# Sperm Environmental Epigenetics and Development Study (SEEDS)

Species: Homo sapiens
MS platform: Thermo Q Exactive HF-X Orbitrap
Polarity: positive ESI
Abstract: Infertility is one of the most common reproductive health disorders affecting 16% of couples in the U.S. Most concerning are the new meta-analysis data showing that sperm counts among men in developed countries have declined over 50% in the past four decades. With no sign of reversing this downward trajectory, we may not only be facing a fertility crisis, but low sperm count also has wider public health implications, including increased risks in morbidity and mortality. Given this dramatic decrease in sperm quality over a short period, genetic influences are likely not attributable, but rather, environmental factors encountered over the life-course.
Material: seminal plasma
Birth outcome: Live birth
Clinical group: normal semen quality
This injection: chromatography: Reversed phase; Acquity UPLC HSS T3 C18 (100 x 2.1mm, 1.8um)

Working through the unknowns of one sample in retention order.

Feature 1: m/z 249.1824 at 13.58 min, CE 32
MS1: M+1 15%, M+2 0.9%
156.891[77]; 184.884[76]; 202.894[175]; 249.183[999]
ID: Likely inorganic or metal-containing ion. This scan alone may not settle the call.

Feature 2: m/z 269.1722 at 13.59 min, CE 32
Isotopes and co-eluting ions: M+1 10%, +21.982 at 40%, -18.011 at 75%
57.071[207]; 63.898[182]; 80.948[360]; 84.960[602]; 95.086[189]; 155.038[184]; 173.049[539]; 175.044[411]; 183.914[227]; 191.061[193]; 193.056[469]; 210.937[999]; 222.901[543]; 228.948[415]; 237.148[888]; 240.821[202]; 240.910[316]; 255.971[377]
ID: Small ions: 57.071 C4H9+. No confident formula. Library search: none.

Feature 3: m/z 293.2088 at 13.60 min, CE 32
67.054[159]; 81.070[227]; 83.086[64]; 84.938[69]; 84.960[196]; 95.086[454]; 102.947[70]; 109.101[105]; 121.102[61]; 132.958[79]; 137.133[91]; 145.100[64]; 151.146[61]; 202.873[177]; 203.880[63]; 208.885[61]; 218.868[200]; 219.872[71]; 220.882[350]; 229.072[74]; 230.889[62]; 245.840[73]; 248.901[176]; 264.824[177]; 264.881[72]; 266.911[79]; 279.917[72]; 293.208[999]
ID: Likely inorganic or metal-containing ion. This scan alone may not settle the call. The spectrum may be mixed.

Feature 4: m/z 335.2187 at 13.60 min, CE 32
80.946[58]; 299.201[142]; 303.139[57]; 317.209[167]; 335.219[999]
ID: Tentative composition C18H32NaO4+. This scan alone may not settle the call. The spectrum may be mixed.

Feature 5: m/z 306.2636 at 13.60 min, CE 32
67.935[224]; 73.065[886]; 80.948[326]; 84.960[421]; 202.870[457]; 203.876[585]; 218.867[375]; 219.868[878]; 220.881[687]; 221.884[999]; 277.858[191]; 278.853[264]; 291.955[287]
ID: Tentative composition C16H36NO4+. This ion alone may not settle the call. Some main peaks are unassigned, so the spectrum may be mixed.

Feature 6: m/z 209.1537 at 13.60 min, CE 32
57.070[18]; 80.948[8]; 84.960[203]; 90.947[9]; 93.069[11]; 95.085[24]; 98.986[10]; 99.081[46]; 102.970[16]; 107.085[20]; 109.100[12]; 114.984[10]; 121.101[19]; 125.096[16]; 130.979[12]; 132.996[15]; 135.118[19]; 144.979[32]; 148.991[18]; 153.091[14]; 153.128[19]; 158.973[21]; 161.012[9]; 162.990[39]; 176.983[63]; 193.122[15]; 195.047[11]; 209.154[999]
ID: Ion C13H21O2+, likely [M+H]+ of C13H20O2; structure open. The spectrum may be mixed.

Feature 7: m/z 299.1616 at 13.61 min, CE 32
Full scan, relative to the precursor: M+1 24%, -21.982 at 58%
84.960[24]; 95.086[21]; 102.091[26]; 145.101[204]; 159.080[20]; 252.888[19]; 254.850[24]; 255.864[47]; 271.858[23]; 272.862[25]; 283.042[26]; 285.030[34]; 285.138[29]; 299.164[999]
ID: Tentative composition C19H23O3+.

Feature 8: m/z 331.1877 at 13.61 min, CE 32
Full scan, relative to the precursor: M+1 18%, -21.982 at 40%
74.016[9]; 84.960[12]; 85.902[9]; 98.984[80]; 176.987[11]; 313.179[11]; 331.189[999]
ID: Tentative composition C18H28NaO4+. This scan alone may not settle the call.
